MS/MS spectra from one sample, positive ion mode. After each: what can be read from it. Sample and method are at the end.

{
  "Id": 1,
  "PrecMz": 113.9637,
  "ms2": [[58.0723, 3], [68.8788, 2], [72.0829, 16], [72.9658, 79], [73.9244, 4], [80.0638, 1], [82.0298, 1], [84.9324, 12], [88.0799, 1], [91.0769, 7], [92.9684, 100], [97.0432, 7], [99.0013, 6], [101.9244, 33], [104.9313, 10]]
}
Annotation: Likely inorganic or metal-containing ion. Eluted at 1.1 min. CE 35.

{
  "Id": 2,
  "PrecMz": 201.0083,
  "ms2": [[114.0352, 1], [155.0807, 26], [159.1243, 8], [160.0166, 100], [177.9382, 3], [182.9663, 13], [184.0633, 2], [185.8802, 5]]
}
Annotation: Likely inorganic or metal-containing ion. This scan alone may not settle the call. The spectrum may be mixed. Eluted at 2.3 min. CE 35.

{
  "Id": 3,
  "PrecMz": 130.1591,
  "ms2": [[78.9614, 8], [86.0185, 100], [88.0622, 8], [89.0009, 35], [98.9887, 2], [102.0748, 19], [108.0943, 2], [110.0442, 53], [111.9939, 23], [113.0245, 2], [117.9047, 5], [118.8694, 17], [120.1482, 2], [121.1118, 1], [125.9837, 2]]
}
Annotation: Tentative composition C8H20N+. This scan alone may not settle the call. Some main peaks are unassigned, so the spectrum may be mixed. Eluted at 2.6 min. CE 35.

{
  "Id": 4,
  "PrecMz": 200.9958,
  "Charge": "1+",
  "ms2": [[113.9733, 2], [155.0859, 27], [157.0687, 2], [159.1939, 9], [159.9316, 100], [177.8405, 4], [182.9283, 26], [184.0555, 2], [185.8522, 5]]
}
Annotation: Likely inorganic or metal-containing ion. Eluted at 3.7 min. CE 35.

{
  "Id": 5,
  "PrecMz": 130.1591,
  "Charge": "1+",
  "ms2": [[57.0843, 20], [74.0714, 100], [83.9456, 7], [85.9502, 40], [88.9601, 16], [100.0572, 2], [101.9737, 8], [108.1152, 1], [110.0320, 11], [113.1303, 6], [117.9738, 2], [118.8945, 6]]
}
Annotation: Tentative composition C8H20N+. Some main peaks are unassigned, so the spectrum may be mixed. Eluted at 5.0 min. CE 35.

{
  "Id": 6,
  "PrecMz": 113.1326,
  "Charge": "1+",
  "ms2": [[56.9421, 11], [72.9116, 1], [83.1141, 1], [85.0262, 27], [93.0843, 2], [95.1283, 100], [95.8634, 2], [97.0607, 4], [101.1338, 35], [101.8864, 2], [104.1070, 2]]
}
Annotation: Tentative composition C8H17+. This ion alone may not settle the call. Some main peaks are unassigned, so the spectrum may be mixed. Eluted at 6.5 min. CE 35.

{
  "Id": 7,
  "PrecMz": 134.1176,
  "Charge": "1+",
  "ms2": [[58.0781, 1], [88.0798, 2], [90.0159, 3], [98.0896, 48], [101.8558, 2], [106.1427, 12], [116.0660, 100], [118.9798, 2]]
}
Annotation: Tentative composition C6H16NO2+. This scan alone may not settle the call. Some main peaks are unassigned, so the spectrum may be mixed. Eluted at 6.9 min. CE 35.

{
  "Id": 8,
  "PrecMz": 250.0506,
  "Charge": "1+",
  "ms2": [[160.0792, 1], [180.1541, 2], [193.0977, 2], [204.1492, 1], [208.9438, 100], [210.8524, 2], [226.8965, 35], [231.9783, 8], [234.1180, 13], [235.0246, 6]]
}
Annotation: Likely inorganic or metal-containing ion. This scan alone may not settle the call. Eluted at 8.3 min. CE 35.

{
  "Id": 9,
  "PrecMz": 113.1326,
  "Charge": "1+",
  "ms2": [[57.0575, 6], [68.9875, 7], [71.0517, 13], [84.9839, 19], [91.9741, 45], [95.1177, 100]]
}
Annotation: Tentative composition C8H17+. Some main peaks are unassigned, so the spectrum may be mixed. Eluted at 8.9 min. CE 35.

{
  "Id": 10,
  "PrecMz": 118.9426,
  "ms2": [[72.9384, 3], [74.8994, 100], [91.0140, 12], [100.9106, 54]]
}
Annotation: Likely inorganic or metal-containing ion. Eluted at 10.2 min. CE 35.

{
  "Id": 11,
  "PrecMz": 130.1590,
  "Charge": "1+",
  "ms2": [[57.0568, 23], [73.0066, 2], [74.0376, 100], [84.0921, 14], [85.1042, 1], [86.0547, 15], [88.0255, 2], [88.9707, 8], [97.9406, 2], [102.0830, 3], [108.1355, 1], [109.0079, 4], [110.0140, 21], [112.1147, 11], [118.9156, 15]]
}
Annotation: Tentative composition C8H20N+. This scan alone may not settle the call. Some main peaks are unassigned, so the spectrum may be mixed. Eluted at 15.6 min. CE 35.

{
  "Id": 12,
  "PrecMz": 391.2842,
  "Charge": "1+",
  "ms2": [[149.0246, 100, "C8H5O3+"], [150.1183, 3], [167.0854, 22, "C13H11+"], [259.7596, 6], [278.2255, 3], [278.9687, 31], [279.9719, 2], [344.9930, 2], [346.9519, 2], [349.9708, 2], [372.8825, 2]]
}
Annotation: Tentative composition C24H39O4+. Eluted at 16.4 min. CE 35.

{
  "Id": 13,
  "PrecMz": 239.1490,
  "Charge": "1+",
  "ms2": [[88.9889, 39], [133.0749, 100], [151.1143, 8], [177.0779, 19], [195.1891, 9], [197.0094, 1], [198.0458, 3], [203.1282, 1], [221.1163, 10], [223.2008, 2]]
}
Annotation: The ion is C10H23O6+. This scan alone may not settle the call. Some main peaks are unassigned, so the spectrum may be mixed. Eluted at 16.5 min. CE 35.

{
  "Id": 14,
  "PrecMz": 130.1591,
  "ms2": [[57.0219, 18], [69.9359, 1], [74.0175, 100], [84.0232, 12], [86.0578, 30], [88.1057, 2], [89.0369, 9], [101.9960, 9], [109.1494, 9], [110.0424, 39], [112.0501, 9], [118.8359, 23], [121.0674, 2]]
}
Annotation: Tentative composition C8H20N+. Some main peaks are unassigned, so the spectrum may be mixed. Eluted at 17.2 min. CE 35.

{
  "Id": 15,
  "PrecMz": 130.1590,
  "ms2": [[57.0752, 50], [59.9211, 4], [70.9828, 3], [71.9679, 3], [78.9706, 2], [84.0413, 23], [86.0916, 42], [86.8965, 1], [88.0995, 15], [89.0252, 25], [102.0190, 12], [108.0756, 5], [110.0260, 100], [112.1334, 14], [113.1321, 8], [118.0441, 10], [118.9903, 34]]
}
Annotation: Tentative composition C8H20N+. Some main peaks are unassigned, so the spectrum may be mixed. Eluted at 18.4 min. CE 35.

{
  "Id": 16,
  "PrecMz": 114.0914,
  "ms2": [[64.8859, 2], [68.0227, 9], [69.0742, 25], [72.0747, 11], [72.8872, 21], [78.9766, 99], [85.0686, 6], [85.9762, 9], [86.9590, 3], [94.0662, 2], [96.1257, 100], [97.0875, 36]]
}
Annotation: Tentative composition C6H12NO+. Some main peaks are unassigned, so the spectrum may be mixed. Eluted at 19.2 min. CE 35.

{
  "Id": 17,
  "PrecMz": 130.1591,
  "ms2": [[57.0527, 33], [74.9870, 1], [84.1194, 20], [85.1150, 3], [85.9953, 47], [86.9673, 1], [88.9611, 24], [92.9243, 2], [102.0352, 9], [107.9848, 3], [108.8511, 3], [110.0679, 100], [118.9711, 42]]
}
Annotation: Tentative composition C8H20N+. Some main peaks are unassigned, so the spectrum may be mixed. Eluted at 20.7 min. CE 35.

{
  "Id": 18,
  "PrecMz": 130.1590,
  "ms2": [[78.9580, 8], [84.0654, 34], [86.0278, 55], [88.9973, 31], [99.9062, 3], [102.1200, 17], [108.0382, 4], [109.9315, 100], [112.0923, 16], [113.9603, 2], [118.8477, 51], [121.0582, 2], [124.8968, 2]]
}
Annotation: Tentative composition C8H20N+. Some main peaks are unassigned, so the spectrum may be mixed. Eluted at 21.1 min. CE 35.

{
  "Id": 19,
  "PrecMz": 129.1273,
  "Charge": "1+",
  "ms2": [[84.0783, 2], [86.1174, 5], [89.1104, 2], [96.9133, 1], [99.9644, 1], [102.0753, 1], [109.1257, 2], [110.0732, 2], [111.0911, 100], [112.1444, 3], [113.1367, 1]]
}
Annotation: Tentative composition C8H17O+. Some main peaks are unassigned, so the spectrum may be mixed. Eluted at 21.4 min. CE 35.

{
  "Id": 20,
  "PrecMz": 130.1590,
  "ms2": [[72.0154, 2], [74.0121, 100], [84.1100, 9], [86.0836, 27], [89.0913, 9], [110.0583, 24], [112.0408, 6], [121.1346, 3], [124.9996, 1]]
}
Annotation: Tentative composition C8H20N+. Some main peaks are unassigned, so the spectrum may be mixed. Eluted at 22.2 min. CE 35.

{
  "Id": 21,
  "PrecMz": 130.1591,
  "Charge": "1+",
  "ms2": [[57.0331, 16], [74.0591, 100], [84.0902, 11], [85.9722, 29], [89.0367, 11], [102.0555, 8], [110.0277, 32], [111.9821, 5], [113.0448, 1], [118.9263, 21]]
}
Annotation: Tentative composition C8H20N+. Some main peaks are unassigned, so the spectrum may be mixed. Eluted at 23.0 min. CE 35.

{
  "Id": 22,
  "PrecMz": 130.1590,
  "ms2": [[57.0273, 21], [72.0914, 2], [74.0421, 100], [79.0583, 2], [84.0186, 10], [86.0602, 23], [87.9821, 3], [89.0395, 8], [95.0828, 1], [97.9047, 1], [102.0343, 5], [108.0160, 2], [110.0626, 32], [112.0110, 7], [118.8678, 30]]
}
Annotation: Tentative composition C8H20N+. Some main peaks are unassigned, so the spectrum may be mixed. Eluted at 23.6 min. CE 35.

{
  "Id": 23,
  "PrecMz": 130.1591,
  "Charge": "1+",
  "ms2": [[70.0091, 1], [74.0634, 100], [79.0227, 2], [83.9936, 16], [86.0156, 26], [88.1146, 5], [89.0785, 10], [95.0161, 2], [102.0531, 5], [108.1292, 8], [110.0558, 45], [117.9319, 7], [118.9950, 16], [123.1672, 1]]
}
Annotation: Tentative composition C8H20N+. Some main peaks are unassigned, so the spectrum may be mixed. Eluted at 24.3 min. CE 35.

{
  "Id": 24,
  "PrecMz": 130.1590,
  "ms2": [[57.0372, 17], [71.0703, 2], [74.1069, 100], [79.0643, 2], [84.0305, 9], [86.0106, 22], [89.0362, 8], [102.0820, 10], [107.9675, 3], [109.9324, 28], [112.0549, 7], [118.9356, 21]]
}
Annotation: Tentative composition C8H20N+. Some main peaks are unassigned, so the spectrum may be mixed. Eluted at 24.9 min. CE 35.

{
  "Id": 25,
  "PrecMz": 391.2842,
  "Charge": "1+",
  "ms2": [[149.0217, 100, "C8H5O3+"], [150.1272, 3], [167.0699, 25, "C9H11O3+"], [259.8022, 7], [278.9724, 43], [280.1233, 3], [309.2246, 5], [310.8573, 3], [326.9872, 14], [328.1931, 4], [344.9318, 10], [346.0037, 3], [347.0023, 6], [349.9420, 4], [355.0766, 2], [371.9939, 9], [373.0780, 6], [374.1018, 4]]
}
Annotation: Tentative composition C24H39O4+. Eluted at 25.6 min. CE 35.

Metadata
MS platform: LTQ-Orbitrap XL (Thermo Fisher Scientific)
Sample metadata: blank injection
Dataset: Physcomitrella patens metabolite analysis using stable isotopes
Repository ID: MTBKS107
